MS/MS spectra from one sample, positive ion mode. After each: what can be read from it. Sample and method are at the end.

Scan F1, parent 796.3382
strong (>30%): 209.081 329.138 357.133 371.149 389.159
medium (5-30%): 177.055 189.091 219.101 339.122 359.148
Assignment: Likely formula C38H50O17 ([M+NH4]+, ion C38H54NO17+). This scan alone may not settle the call. RT 4.8 min.
Fragment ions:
  389.159: C21H25O7+
  371.149: C21H23O6+
  359.148: C20H23O6+
  357.133: C20H21O6+
  339.122: C20H19O5+
  329.138: C19H21O5+
  219.101: C13H15O3+
  209.081: C11H13O4+
  189.091: C12H13O2+
  177.055: C10H9O3+

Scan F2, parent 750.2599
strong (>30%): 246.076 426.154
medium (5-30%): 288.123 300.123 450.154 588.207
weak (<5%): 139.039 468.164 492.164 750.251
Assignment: Ion formula probably C35H44NO17+. RT 4.8 min.
Fragment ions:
  588.207: C29H34NO12+ (loss of C6H10O5)
  450.154: C25H24NO7+
  426.154: C23H24NO7+
  300.123: C17H18NO4+
  288.123: C16H18NO4+
  246.076: C13H12NO4+

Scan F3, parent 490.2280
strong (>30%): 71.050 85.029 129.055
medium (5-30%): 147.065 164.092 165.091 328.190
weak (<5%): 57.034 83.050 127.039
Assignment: [M+NH4]+ of C22H32O11; a weak lead is Eugenol rutinoside, C=CCc1ccc(OC2OC(COC3OC(C)C(O)C(O)C3O)C(O)C(O)C2O)c(OC)c1 or something close to it. RT 4.8 min.
Fragment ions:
  328.190: C20H26NO3+ (loss of C2H10O8)
  165.091: C10H13O2+
  164.092: C6H14NO4+
  147.065: C6H11O4+
  129.055: C6H9O3+
  127.039: C6H7O3+
  85.029: C4H5O2+
  83.050: C5H7O+
  71.050: C4H7O+
  57.034: C3H5O+
Structure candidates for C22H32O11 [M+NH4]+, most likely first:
  35% Eugenol rutinoside, C=CCc1ccc(OC2OC(COC3OC(C)C(O)C(O)C3O)C(O)C(O)C2O)c(OC)c1
  65% other

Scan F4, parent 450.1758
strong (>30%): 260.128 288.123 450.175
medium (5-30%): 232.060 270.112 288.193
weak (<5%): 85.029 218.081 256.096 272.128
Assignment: Ion formula probably C22H28NO9+. RT 4.8 min.
Fragment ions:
  450.175: C22H28NO9+ (precursor)
  288.123: C16H18NO4+ (loss of C6H10O5)
  270.112: C16H16NO3+ (loss of C6H12O6)
  260.128: C15H18NO3+ (loss of C7H10O6)
  232.060: C12H10NO4+

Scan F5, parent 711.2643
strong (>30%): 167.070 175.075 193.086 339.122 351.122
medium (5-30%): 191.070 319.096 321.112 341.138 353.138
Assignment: Ion formula probably C37H43O14+. RT 4.9 min.
Fragment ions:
  353.138: C21H21O5+
  351.122: C21H19O5+
  341.138: C20H21O5+
  339.122: C20H19O5+
  321.112: C20H17O4+
  319.096: C20H15O4+
  193.086: C11H13O3+
  191.070: C11H11O3+
  175.075: C11H11O2+
  167.070: C9H11O3+

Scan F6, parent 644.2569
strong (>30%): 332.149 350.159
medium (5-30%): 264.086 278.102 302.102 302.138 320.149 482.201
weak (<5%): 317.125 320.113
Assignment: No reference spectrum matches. Formula candidates: C29H42NO15+ (100% of fragment height). Top candidate: [M+NH4]+ of C29H38O15. Under C29H42NO15+: main product ions: 482.201 C23H32NO10+, 350.159 C18H24NO6+, 332.149 C18H22NO5+, 320.149 C17H22NO5+, 302.138 C17H20NO4+, 302.102 C16H16NO5+, 278.102 C14H16NO5+, 264.086 C13H14NO5+. RT 4.9 min.

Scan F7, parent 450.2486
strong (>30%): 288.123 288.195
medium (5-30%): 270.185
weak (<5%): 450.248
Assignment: Ion formula probably C24H36NO7+. RT 4.9 min.
Fragment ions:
  450.248: C24H36NO7+ (precursor)
  288.195: C18H26NO2+ (loss of C6H10O5)
  288.123: C16H18NO4+ (loss of C8H18O3)
  270.185: C18H24NO+ (loss of C6H12O6)

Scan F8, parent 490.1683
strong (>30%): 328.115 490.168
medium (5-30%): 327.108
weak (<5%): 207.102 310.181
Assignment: Ion formula probably C22H29NNaO10+. RT 4.9 min.
Fragment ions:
  490.168: C22H29NNaO10+ (precursor)
  328.115: C16H19NNaO5+ (loss of C6H10O5)
  327.108: C15H19O8+ (loss of C7H10NNaO2)

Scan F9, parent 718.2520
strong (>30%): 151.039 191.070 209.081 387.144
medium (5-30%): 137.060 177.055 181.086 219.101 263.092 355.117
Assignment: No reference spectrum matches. Formula candidates: C26H44N3O20+ (98% of fragment height); C38H40NO13+ (98% of fragment height). Top candidate: [M+H]+ of C26H43N3O20. Under C26H44N3O20+: peaks explained: 387.144 C21H23O7+, 355.117 C20H19O6+, 263.092 C14H15O5+, 219.101 C13H15O3+, 209.081 C11H13O4+, 191.070 C11H11O3+, 181.086 C10H13O3+, 177.055 C10H9O3+, 151.039 C8H7O3+, 137.060 C8H9O2+. RT 4.9 min.

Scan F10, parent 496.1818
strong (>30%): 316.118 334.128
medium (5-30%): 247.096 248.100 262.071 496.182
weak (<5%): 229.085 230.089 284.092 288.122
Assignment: Likely formula C23H29NO11 ([M+H]+, ion C23H30NO11+). RT 4.9 min.
Fragment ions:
  496.182: C23H30NO11+ (precursor)
  334.128: C17H20NO6+ (loss of C6H10O5)
  316.118: C17H18NO5+ (loss of C6H12O6)
  262.071: C13H12NO5+
  247.096: C14H15O4+

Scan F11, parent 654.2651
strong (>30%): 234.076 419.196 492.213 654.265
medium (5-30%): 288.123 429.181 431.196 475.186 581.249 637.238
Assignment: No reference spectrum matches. Formula candidates: C33H40N3O11+ (100% of fragment height). Losses from the precursor: NH3 to 637.238, C6H10O5 to 492.213. RT 5.0 min.

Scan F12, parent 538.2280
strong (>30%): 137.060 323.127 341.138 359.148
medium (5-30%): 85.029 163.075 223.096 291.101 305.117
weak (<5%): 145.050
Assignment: [M+NH4]+ of C26H32O11; a weak lead is Matairesinoside, COc1cc(CC2COC(=O)C2Cc2ccc(OC3OC(CO)C(O)C(O)C3O)c(OC)c2)ccc1O or something close to it. RT 5.0 min.
Fragment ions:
  359.148: C20H23O6+ (loss of C6H13NO5)
  341.138: C20H21O5+ (loss of C6H15NO6)
  291.101: C19H15O3+
  223.096: C12H15O4+
  163.075: C10H11O2+
  145.050: C6H9O4+
  137.060: C8H9O2+
  85.029: C4H5O2+
Structure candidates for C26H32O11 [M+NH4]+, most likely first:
  53% Matairesinoside, COc1cc(CC2COC(=O)C2Cc2ccc(OC3OC(CO)C(O)C(O)C3O)c(OC)c2)ccc1O
  8% Styraxlignolide d, COc1cc(CC2C(=O)OCC2Cc2ccc(OC3OC(CO)C(O)C(O)C3O)c(OC)c2)ccc1O
  39% other

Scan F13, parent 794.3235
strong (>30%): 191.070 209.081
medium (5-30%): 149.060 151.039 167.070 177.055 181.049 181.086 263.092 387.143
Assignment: [M+NH4]+ of C38H48O17; a weak lead is COc1cc(C(O)C(CO)Oc2c(OC)cc(C3OC(c4cc(OC)c(O)c(OC)c4)C4COCC34)cc2OC)ccc1OC1OC(CO)C(O)C(O)C1O or something close to it. Class: Lignan glycosides. RT 5.0 min.
Fragment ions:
  387.143: C21H23O7+
  263.092: C14H15O5+
  209.081: C11H13O4+
  191.070: C11H11O3+
  181.086: C10H13O3+
  181.049: C9H9O4+
  177.055: C10H9O3+
  167.070: C9H11O3+
  151.039: C8H7O3+
  149.060: C9H9O2+

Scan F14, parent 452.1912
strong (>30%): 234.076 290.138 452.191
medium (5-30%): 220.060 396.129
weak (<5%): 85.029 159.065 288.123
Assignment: Likely formula C22H29NO9 ([M+H]+, ion C22H30NO9+). RT 5.1 min.
Fragment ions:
  452.191: C22H30NO9+ (precursor)
  396.129: C18H22NO9+ (loss of C4H8)
  290.138: C16H20NO4+ (loss of C6H10O5)
  234.076: C12H12NO4+
  220.060: C11H10NO4+

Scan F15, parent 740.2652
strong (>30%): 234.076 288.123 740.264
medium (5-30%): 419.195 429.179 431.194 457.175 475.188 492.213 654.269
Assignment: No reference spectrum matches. Formula candidates: C36H42N3O14+ (100% of fragment height). RT 5.1 min.

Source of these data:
Organism: Ptelea trifoliata
MS platform: Orbitrap Fusion
Setting: botanical garden, adult live plants
Material: flower
Data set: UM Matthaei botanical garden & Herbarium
